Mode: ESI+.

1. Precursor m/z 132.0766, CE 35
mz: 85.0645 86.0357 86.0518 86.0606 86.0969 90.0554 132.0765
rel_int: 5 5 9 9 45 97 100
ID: Fragments with one fitting formula: 90.0554 C3H8NO2+, 86.0606 C4H8NO+. It comes off at 515 s.

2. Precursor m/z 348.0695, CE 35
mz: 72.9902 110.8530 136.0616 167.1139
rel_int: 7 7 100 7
annotation: - - [C5H6N5+] -
ID: Ion C10H15N5O7P+, likely [M+H]+ of C10H14N5O7P; structure open. Estimated probability 0.77. It comes off at 515 s.
Candidates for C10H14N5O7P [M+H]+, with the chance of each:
- 2'-Adenylic acid, Nc1ncnc2c1ncn2C1OC(CO)C(O)C1OP(=O)(O)O 30%
- 3'-AMP, Nc1ncnc2c1ncn2C1OC(CO)C(OP(=O)(O)O)C1O 4%
- adenosine 5'-monophosphate, Nc1ncnc2c1ncn2C1OC(COP(=O)(O)O)C(O)C1O 3%
- not listed 63%

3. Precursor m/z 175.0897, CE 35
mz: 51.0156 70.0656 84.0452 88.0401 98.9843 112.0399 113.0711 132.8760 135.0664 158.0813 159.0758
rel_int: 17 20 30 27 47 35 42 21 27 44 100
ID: Fragments with one fitting formula: 113.0711 C5H9N2O+, 84.0452 C4H6NO+, 70.0656 C4H8N+. It comes off at 518 s.

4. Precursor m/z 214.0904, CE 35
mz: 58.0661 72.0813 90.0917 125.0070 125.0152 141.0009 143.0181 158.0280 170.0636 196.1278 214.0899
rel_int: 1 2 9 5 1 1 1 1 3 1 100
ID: Tentative composition C7H18NO4S+. The selected precursor is its M+2 isotope peak. Estimated probability 0.84. It comes off at 518 s.

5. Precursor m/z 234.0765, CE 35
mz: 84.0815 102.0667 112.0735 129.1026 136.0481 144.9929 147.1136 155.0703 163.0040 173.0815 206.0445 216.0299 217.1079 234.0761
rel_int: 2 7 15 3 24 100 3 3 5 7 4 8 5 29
annotation: - - [C4H11NNaO+] - - [C3H6NaO3S+ (C4H11NO lost)] - - [C3H8NaO4S+ (C4H9N lost)] - - - - [precursor]
ID: Tentatively C[N+](C)(CCO)CCCS(=O)(=O)[O-] (C7H17NO4S, [M+Na]+). Estimated probability 0.56. It comes off at 522 s.
Candidates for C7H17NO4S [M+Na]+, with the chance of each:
- C[N+](C)(CCO)CCCS(=O)(=O)[O-] 56%
- not listed 44%

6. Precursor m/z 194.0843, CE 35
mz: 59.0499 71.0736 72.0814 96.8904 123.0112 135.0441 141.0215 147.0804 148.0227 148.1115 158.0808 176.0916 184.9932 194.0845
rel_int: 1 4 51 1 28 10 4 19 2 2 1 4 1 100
annotation: - - [C4H10N+] - [C3H7O3S+ (C4H9N lost)] - - - - - - - - [precursor]
ID: Tentative composition C7H16NO3S+. Estimated probability 0.77. It comes off at 525 s.

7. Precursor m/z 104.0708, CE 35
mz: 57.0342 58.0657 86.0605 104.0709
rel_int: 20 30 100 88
annotation: [C3H5O+ (CH5NO lost)] [C3H8N+ (CH2O2 lost)] [C4H8NO+ (H2O lost)] [precursor]
ID: Tentatively 3-aminoisobutanoic acid, CC(CN)C(=O)O (C4H9NO2, [M+H]+). Estimated probability 0.62. It comes off at 537 s.
Candidates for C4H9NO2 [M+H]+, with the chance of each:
- 3-aminoisobutanoic acid, CC(CN)C(=O)O 62%
- not listed 38%

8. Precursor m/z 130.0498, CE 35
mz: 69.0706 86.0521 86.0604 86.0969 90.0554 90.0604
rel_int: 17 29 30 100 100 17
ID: Tentative composition C5H8NO3+. Possibly formed in the source. Some main peaks are unassigned, so the spectrum may be mixed. It comes off at 538 s.

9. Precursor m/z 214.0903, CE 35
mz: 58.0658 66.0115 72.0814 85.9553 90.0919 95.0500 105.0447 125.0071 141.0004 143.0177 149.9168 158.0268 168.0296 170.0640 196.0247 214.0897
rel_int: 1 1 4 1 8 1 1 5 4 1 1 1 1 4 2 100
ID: Tentative composition C7H18NO4S+. The selected precursor is its M+2 isotope peak. It comes off at 541 s.

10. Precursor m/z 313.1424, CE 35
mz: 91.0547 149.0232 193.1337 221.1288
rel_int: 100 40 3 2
annotation: [C7H7+] [C8H5O3+] - -
ID: Likely Benzyl butyl phthalate, CCCCOC(=O)c1ccccc1C(=O)OCc1ccccc1 or a close isomer (C19H20O4, [M+H]+). Estimated probability 0.86. It comes off at 541 s.
Candidates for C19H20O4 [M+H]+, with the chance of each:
- Benzyl butyl phthalate, CCCCOC(=O)c1ccccc1C(=O)OCc1ccccc1 86%
- not listed 14%

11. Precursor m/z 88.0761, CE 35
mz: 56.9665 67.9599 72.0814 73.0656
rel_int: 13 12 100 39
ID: The ion is C4H10NO+. A better scan would help confirm this. It comes off at 547 s.

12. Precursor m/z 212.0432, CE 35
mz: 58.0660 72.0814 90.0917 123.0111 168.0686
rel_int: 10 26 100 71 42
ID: Tentative composition C4H11N3O5P+. The spectrum may be mixed. It comes off at 547 s.

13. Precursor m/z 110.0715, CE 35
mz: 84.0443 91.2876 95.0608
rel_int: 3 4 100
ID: Tentative composition C5H8N3+. A better scan would help confirm this. It comes off at 550 s.

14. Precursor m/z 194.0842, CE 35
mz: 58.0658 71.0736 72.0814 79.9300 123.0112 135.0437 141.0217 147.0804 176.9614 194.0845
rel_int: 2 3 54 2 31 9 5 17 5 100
annotation: - - [C4H10N+] - [C3H7O3S+ (C4H9N lost)] - - - - [precursor]
ID: Tentative composition C7H16NO3S+. Estimated probability 0.77. It comes off at 550 s.

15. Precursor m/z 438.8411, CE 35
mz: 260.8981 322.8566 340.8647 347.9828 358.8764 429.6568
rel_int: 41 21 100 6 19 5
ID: Reads as inorganic or metal-containing ion. Estimated probability 0.80. It comes off at 554 s.

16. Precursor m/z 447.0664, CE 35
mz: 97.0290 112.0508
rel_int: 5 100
annotation: [C5H5O2+] [C4H6N3O+]
ID: Likely Cdp-ethanolamine, NCCOP(=O)(O)OP(=O)(O)OCC1OC(n2ccc(N)nc2=O)C(O)C1O or a close isomer (C11H20N4O11P2, [M+H]+). Class: Pyrimidine nucleotides. Estimated probability 0.83. It comes off at 554 s.
Candidates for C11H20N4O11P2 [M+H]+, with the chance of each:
- Cdp-ethanolamine, NCCOP(=O)(O)OP(=O)(O)OCC1OC(n2ccc(N)nc2=O)C(O)C1O 50%
- NCCOP(=O)(OCC1OC(n2ccc(N)nc2=O)C(O)C1O)OP(=O)(O)O 4%
- not listed 46%

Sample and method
Organism or sample type: Mus musculus
MS platform: Thermo Q Exactive Orbitrap
Preparation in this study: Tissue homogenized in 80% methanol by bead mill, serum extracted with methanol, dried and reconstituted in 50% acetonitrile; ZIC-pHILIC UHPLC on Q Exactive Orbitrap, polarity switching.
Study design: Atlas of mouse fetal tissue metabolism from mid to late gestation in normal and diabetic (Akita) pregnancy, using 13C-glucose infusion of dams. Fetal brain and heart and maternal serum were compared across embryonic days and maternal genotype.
Time: embryonic day 10
Material: fetal heart
Health: diabetic pregnancy (hyperglycemic)
Treatment: 13C-glucose infusion of dam for 3 hours
Genotype: Akita diabetic dam
Data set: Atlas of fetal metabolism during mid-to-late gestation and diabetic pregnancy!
